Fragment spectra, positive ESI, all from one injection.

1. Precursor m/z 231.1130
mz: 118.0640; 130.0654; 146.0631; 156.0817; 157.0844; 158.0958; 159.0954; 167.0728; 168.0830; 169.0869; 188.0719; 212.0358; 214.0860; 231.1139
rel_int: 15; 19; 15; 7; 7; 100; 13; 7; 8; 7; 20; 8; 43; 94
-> [M+H]+ of C13H14N2O2, probably Tetrahydroharman-3-carboxylic acid, CC1NC(C(=O)O)Cc2c1[nH]c1ccccc21. Class: Harmala alkaloids. This scan alone may not settle the call. Estimated probability 0.80. RT = 2.3 min.
Chance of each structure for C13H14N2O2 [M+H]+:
- Tetrahydroharman-3-carboxylic acid, CC1NC(C(=O)O)Cc2c1[nH]c1ccccc21 80%
- other 20%
Peaks:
- m/z 231.1139 precursor
- m/z 214.0860 C13H12NO2+ loss of NH3
- m/z 158.0958 C11H12N+ loss of C2H3NO2
- m/z 130.0654 C9H8N+ indolylmethyl (quinolinium)
- m/z 118.0640 C8H8N+ loss of C5H7NO2

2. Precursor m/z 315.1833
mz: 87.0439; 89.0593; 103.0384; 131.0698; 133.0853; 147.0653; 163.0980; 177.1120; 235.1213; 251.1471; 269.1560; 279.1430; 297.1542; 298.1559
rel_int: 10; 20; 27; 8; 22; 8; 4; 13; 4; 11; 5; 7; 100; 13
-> Likely magnesium adduct ion: MgC15H31O3S+. Estimated probability 0.50. RT = 2.3 min

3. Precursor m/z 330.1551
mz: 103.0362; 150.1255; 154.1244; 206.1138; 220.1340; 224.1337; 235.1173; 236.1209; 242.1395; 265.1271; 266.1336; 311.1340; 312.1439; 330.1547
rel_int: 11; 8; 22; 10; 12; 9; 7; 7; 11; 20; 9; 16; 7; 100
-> Ion formula probably C15H24NO7+. This scan alone may not settle the call. RT = 2.3 min

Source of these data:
Organism or sample type: Homo sapiens
MS platform: maXis
Study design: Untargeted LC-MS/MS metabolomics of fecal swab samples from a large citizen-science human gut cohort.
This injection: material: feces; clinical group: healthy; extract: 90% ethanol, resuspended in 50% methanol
Project: AmericanGut3K dataset
